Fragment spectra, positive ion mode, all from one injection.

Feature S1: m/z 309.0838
strong (>30%): 132.0937 [C10H12+•] 147.1172 [C11H15+]
medium (5-30%): 105.0699 [C8H9+] 117.0700 [C9H9+] 119.0856 [C9H11+] 148.1207
weak (<5%): 133.0968
ID: Ion formula probably C15H18ClN2OS+. Retention time: 4.6 min.
Possible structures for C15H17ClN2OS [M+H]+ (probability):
- CC(C)(C)c1ccc(CSc2cn[nH]c(=O)c2Cl)cc1: 0.31
- none of these: 0.69

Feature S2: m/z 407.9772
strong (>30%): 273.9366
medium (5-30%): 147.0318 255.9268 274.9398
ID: Reads as inorganic or metal-containing ion. Retention time: 3.7 min.

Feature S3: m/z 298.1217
strong (>30%): 96.0433 98.0603 [C5H8NO+] 110.0616 120.0806 [C8H10N+] 138.0546 [C7H8NO2+] 144.1388 [C8H18NO+] 148.0760 [C9H10NO+] 150.0903 178.1241 [C11H16NO+] 206.1175 [C12H16NO2+ (C3H5ClO lost)]
ID: Ion formula probably C15H21ClNO3+. Retention time: 4.0 min.
Possible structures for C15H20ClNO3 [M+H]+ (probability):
- C=CCC1CC(=O)C(C(CC)=NOCC=CCl)=C(O)C1: 0.16
- salinosporamide J, CC12OC(=O)C1(CC1C=CCCC1)NC(=O)C2CCCl: 0.03
- CC=CC1CC(=O)C(C(CC)=NOCC=CCl)=C(O)C1: 0.03
- none of these: 0.78

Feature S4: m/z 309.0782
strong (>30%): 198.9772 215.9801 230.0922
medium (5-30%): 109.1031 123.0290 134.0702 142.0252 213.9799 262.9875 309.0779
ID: Ion formula probably C13H18NaO5S+. Retention time: 3.6 min.

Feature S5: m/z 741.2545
strong (>30%): 382.1230
medium (5-30%): 262.0883 [C12H17NNaO2S+] 291.1277 383.1266 384.1198
weak (<5%): 292.1353 [C14H23NNaO2S+]
ID: Likely formula C17H26ClNO3S ([2M+Na]+, ion C34H52Cl2N2NaO6S2+). Another ion of the same compound would help confirm this. Retention time: 4.2 min.

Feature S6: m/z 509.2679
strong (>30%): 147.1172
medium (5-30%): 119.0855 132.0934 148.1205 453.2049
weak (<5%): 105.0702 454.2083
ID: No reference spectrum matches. Tentative formulas, best first: C29H37N2O6+ (score 0.16, explains 93%). Losses from the precursor: C4H8 to 453.2049. Low-mass fragments fit 147.1172 C11H15+, 119.0855 C9H11+. Retention time: 5.4 min.

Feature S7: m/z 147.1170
strong (>30%): 91.0543 [C7H7+ (C4H8 lost)] 115.0544 117.0701 [C9H9+ (C2H6 lost)]
medium (5-30%): 105.0700 [C8H9+ (C3H6 lost)] 116.0608 118.0737 119.0853 [C9H11+ (C2H4 lost)] 131.0862 [C10H11+ (CH4 lost)] 132.0933 [C10H12+•] 147.1176 [C11H15+ (precursor)]
ID: Ion formula probably C11H15+. This spectrum alone may not be enough to confirm it. Retention time: 4.6 min.

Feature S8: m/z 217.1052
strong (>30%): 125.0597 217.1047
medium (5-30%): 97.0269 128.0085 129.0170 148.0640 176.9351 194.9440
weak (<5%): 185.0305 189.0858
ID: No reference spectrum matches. Formula: undetermined. Low-mass fragments fit 125.0597 C7H9O2+. Retention time: 8.3 min.

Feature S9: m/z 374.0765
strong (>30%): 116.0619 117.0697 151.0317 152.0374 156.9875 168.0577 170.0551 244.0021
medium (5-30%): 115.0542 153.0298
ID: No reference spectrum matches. Formula: undetermined. Low-mass fragments fit 153.0298 C6H5N2O3+, 117.0697 C9H9+, 115.0542 C9H7+. Retention time: 5.8 min.

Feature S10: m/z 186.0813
strong (>30%): 186.0816 [C6H12N5S+ (precursor)]
medium (5-30%): 74.0061 [C2H4NS+] 96.0557 [C4H6N3+ (C2H6N2S lost)] 116.0278 [C3H6N3S+ (C3H6N2 lost)] 138.0779 [C5H8N5+ (CH4S lost)] 144.0598 [C5H10N3S+ (CH2N2 lost)] 158.0504
weak (<5%): 71.0596 [C3H7N2+] 91.0320 [C2H7N2S+ (C4H5N3 lost)] 110.0458
ID: [M+H]+ of C6H11N5S; best candidate, uncertain: 2-N-ethyl-6-methylsulfanyl-1,3,5-triazine-2,4-diamine, CCNc1nc(N)nc(SC)n1. Retention time: 3.0 min.
Possible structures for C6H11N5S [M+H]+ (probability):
- 2-N-ethyl-6-methylsulfanyl-1,3,5-triazine-2,4-diamine, CCNc1nc(N)nc(SC)n1: 0.65
- none of these: 0.35

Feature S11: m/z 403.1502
strong (>30%): 214.1125 [C8H16N5S+]
medium (5-30%): 96.0551 [C4H6N3+] 124.0867 [C6H10N3+] 144.0596 [C5H10N3S+] 215.1163
weak (<5%): 116.0285 [C3H6N3S+] 166.1088 [C7H12N5+] 186.0815
ID: Ion formula probably C17H23N8S2+. Retention time: 2.5 min.
Possible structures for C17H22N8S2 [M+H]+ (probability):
- CC(C)CNc1nnc(SC(C)c2nc(N)nc(Nc3ccccc3)n2)s1: 0.10
- none of these: 0.90

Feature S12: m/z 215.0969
strong (>30%): 187.1019 [C7H15N4S+ (CO lost)] 215.0967 [C8H15N4OS+ (precursor)]
medium (5-30%): 74.0054 [C2H4NS+] 124.0886 131.0363 145.0601 171.0575 184.0590 188.1037
weak (<5%): 96.0550 [C4H6N3+]
ID: [M+H]+ of C8H14N4OS; best candidate, uncertain: Metribuzin, CSc1nnc(C(C)(C)C)c(=O)n1N. This spectrum alone may not be enough to confirm it. Retention time: 3.9 min.
Possible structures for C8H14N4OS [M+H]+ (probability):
- Metribuzin, CSc1nnc(C(C)(C)C)c(=O)n1N: 0.64
- none of these: 0.36

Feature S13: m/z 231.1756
strong (>30%): 79.0541 [C6H7+] 81.0694 [C6H9+] 91.0542 [C7H7+] 105.0443 105.0699 [C8H9+] 107.0493 [C7H7O+] 161.1081 163.1125 [C11H15O+ (C5H8 lost)]
medium (5-30%): 117.0703 [C9H9+] 175.1128 [C12H15O+ (C4H8 lost)]
ID: Ion formula probably C16H23O+. Retention time: 4.4 min.

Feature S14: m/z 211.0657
strong (>30%): 108.0561 [C5H6N3+] 152.0275 [C6H6N3S+ (C2H5NO lost)] 181.0551 [C7H9N4S+ (CH2O lost)]
medium (5-30%): 83.9885 113.0168 [C4H5N2S+ (C4H6N2O lost)] 123.0788 125.0175 [C5H5N2S+ (C3H6N2O lost)] 131.0005 131.9669 211.0650 [C8H11N4OS+ (precursor)]
ID: Likely formula C8H10N4OS ([M+H]+, ion C8H11N4OS+). Retention time: 2.2 min.

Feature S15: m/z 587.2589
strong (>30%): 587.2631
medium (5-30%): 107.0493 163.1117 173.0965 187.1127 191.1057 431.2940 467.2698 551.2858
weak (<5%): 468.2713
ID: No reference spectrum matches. Formula: undetermined. Low-mass fragments fit 107.0493 C7H7O+. Retention time: 5.5 min.

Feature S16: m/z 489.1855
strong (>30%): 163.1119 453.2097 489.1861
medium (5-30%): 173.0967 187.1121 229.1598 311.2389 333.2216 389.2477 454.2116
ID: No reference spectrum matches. Formula: undetermined. Low-mass fragments fit 163.1119 C11H15O+. Retention time: 4.8 min.

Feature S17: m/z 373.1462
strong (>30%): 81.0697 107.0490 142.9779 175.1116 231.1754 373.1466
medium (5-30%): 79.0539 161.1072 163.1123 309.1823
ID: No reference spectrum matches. Tentative formulas, best first: C19H26NaO4S+ (score 0.11, explains 79%). Low-mass fragments fit 163.1123 C11H15O+, 161.1072 C10H13N2+, 81.0697 C6H9+, 79.0539 C6H7+. Retention time: 4.4 min.

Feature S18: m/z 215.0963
strong (>30%): 187.1016 [C7H15N4S+ (CO lost)] 215.0967 [C8H15N4OS+ (precursor)]
medium (5-30%): 74.0049 131.0385 145.0540 [C4H9N4S+ (C4H6O lost)]
weak (<5%): 125.0901 133.9264 156.0581 171.0592 [C7H11N2OS+ (CH4N2 lost)] 188.1046
ID: [M+H]+ of C8H14N4OS; best candidate, uncertain: Metribuzin, CSc1nnc(C(C)(C)C)c(=O)n1N. Retention time: 5.8 min.
Possible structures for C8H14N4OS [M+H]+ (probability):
- Metribuzin, CSc1nnc(C(C)(C)C)c(=O)n1N: 0.60
- none of these: 0.40

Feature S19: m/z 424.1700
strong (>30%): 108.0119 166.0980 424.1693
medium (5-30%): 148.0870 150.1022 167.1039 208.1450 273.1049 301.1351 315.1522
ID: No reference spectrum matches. Formula: undetermined. Low-mass fragments fit 166.0980 C8H12N3O+, 148.0870 C8H10N3+. Retention time: 4.0 min.

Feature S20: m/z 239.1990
strong (>30%): 183.1358 [C7H15N6+ (C4H8 lost)]
medium (5-30%): 85.0507 96.0559 [C4H6N3+] 113.0824 [C4H9N4+] 124.0875 [C6H10N3+] 155.1048 239.1983 [C11H23N6+ (precursor)]
weak (<5%): 170.0496 182.1284 184.1375
ID: Likely formula C11H22N6 ([M+H]+, ion C11H23N6+). Retention time: 2.7 min.

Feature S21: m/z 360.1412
strong (>30%): 136.0767 [C8H10NO+] 164.0711 [C9H10NO2+] 166.0869 [C9H12NO2+]
medium (5-30%): 108.0806 [C7H10N+] 118.0068 121.0654 [C8H9O+] 125.0152 [C7H6Cl+] 149.0591 206.1173 [C12H16NO2+] 240.1055 [C12H18NO2S+]
ID: Likely formula C17H26ClNO3S ([M+H]+, ion C17H27ClNO3S+). Retention time: 3.9 min.
Possible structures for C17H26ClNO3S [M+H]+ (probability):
- Clethodim, CCSC(C)CC1CC(=O)C(C(CC)=NOCC=CCl)=C(O)C1: 0.50
- CCSC(C)CC1CC(=O)C(C(CC)=NOC(C)=CCl)=C(O)C1: 0.05
- CCSC(C)CC1C=C(O)C(CC(C)=NOCC=CCl)C(=O)C1: 0.05
- none of these: 0.40

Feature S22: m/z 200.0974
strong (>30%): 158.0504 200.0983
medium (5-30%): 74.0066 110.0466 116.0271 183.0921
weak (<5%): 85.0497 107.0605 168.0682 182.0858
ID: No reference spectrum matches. Formula: undetermined. Losses from the precursor: C3H6 to 158.0504. Retention time: 2.9 min.

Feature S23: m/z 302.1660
strong (>30%): 210.0819 [C10H14N2OS+•] 270.1396 [C11H20N5OS+ (CH4O lost)] 302.1657 [C12H24N5O2S+ (precursor)]
medium (5-30%): 95.0130 [C5H3O2+] 125.0818 [C5H9N4+] 139.0984 [C6H11N4+] 182.0496 238.1122 [C10H16N5S+ (C2H8O2 lost)] 242.1100 271.1413
ID: [M+H]+ of C12H23N5O2S; best candidate, uncertain: COCCCNc1nc(NCCCOC)nc(SC)n1. Retention time: 2.6 min.
Possible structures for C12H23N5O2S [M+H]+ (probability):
- COCCCNc1nc(NCCCOC)nc(SC)n1: 0.56
- CCC(Nc1nc(NC(CC)OC)nc(SC)n1)OC: 0.09
- none of these: 0.35

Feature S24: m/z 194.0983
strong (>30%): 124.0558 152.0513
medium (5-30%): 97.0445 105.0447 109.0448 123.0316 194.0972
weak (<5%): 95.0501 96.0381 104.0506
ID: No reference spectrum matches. Tentative formulas, best first: C11H13FNO+ (score 0.34, explains 61%). Losses from the precursor: C3H6 to 152.0513. Retention time: 3.7 min.

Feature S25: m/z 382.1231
strong (>30%): 262.0877 [C12H17NNaO2S+] 382.1257 [C17H26ClNNaO3S+ (precursor)]
medium (5-30%): 263.0922 290.1207 291.1254 337.0592
weak (<5%): 188.0707 [C11H10NO2+] 195.0475 [C10H11O2S+] 230.1160 [C12H17NNaO2+] 292.1416
ID: Likely formula C17H26ClNO3S ([M+Na]+, ion C17H26ClNNaO3S+). Another ion of the same compound would help confirm this. Retention time: 4.2 min.

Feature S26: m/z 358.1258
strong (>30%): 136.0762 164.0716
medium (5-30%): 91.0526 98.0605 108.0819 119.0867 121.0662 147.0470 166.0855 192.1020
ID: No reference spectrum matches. Formula: undetermined. Low-mass fragments fit 136.0762 C8H10NO+, 98.0605 C5H8NO+. Retention time: 4.6 min.

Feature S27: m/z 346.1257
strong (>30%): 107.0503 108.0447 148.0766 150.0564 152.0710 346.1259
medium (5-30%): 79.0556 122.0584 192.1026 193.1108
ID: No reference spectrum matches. Formula: undetermined. Low-mass fragments fit 152.0710 C8H10NO2+, 108.0447 C6H6NO+. Retention time: 4.1 min.

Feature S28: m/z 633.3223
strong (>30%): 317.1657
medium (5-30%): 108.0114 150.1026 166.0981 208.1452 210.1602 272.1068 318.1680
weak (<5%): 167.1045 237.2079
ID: The ion at 317.1657 would be the monomer if this is a proton-bound dimer. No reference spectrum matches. Formula: undetermined. Low-mass fragments fit 166.0981 C8H12N3O+, 150.1026 C8H12N3+. Retention time: 3.3 min.

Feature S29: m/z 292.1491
strong (>30%): 102.0381 [C4H8NS+] 106.0653 [C7H8N+] 187.0901 [C8H15N2OS+]
medium (5-30%): 145.0456 250.1001 292.1476 [C15H22N3OS+ (precursor)]
weak (<5%): 79.0476 85.0759 [C4H9N2+] 107.0660 251.1040
ID: Likely CC(C)N=C1SCN(c2ccccc2)C(=O)N1C(C)C (C15H21N3OS, [M+H]+). Retention time: 3.2 min.
Possible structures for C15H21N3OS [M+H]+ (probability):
- CC(C)N=C1SCN(c2ccccc2)C(=O)N1C(C)C: 0.74
- none of these: 0.26

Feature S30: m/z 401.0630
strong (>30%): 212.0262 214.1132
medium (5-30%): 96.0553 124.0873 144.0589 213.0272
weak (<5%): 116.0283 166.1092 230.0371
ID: The ion is C18H14N6NaS2+. Another ion of the same compound would help confirm this. Retention time: 2.5 min.

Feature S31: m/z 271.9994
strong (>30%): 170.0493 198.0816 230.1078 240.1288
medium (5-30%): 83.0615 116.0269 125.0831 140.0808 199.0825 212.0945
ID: Ion formula probably C6H8ClN5NaO2S+. Some main peaks are unassigned, so the spectrum may be mixed. Retention time: 2.3 min.

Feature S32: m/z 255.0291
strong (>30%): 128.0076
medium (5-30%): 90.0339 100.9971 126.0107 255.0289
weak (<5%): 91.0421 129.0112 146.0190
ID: Ion formula probably C10H10ClN4S+. What was isolated is the M+2 isotope of that ion. Retention time: 2.4 min.

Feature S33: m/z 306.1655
strong (>30%): 106.0652
medium (5-30%): 145.0462 161.1349 162.0090 171.0205 201.1078 208.0545 227.2052 228.9670 264.9054
ID: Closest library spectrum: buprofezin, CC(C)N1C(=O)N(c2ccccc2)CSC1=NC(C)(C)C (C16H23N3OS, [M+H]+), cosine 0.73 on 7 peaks; too weak to name it. Formula: undetermined. Low-mass fragments fit 106.0652 C7H8N+. Retention time: 8.4 min.

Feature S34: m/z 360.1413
strong (>30%): 118.0070 125.0154 [C7H6Cl+] 136.0760 [C8H10NO+] 164.0712 [C9H10NO2+] 166.0869 [C9H12NO2+]
medium (5-30%): 108.0812 [C7H10N+] 149.0603 [C9H9O2+] 153.0705 [C12H9+] 154.0779 [C12H10+•] 342.0243
ID: Tentatively Clethodim, CCSC(C)CC1CC(=O)C(C(CC)=NOCC=CCl)=C(O)C1 or a related isomer (C17H26ClNO3S, [M+H]+). Retention time: 3.5 min.
Possible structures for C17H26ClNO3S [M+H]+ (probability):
- Clethodim, CCSC(C)CC1CC(=O)C(C(CC)=NOCC=CCl)=C(O)C1: 0.30
- CCSC(C)CC1CC(=O)C(C(CC)=NOC(C)=CCl)=C(O)C1: 0.05
- CCSC(C)CC1C=C(O)C(CC(C)=NOCC=CCl)C(=O)C1: 0.05
- none of these: 0.60

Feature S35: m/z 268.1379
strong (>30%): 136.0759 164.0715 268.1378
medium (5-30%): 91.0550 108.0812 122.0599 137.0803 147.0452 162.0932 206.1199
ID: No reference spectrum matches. Tentative formulas, best first: C14H22NO2S+ (score 0.59, explains 62%). Top candidate: [M+H]+ of C14H21NO2S. Under C14H22NO2S+: fragment formulas: 164.0715 C9H10NO2+, 147.0452 C9H7O2+, 136.0759 C8H10NO+, 122.0599 C7H8NO+, 108.0812 C7H10N+, 91.0550 C7H7+. Retention time: 4.2 min.

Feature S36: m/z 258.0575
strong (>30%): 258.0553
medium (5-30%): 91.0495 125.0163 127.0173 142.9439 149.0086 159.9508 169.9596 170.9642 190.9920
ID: The ion is C12H13NNaO2S+. Another ion of the same compound would help confirm this. Retention time: 3.1 min.

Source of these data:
Mass spectrometer: maXis
Run type: standard
Material: pesticide standard mix 5
Method: LC-MS/MS, qTOF maXis II HD
Project: Pesticide standards on the qTOF Maxis II HD in positive and negative ionisation mode. Collected for the EU project 3D-Plant2Cells
Tags: Standards, Pesticides
